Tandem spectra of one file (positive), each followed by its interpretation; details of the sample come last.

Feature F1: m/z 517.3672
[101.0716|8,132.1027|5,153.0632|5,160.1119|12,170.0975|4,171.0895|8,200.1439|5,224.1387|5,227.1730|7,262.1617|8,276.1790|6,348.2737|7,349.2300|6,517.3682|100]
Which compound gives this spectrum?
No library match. No formula scored well. Low-mass fragments fit 160.1119 C11H14N+, 132.1027 C6H14NO2+, 101.0716 C4H9N2O+. It comes off at 21.2 min.

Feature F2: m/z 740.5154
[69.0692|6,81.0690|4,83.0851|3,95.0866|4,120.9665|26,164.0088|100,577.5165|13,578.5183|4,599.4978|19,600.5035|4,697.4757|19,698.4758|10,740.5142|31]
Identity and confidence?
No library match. No formula scored well. Neutral losses: C2H8NO4P to 599.4978. Low-mass fragments fit 69.0692 C5H9+. It comes off at 21.3 min.

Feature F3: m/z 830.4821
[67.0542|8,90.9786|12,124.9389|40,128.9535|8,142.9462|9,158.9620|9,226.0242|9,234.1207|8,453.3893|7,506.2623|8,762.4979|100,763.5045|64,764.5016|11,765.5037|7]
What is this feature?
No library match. No formula scored well. Low-mass fragments fit 67.0542 C5H7+. It comes off at 21.2 min.

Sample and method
Organism or sample type: Pseudomonas aeruginosa
Instrument: timsTOF Pro
Strain: isolate F2059
Material: bacterial cell pellet
Medium: LB medium
Method: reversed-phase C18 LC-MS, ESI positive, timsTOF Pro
Extract: methanol
Time: grown to OD600 about 2
Title: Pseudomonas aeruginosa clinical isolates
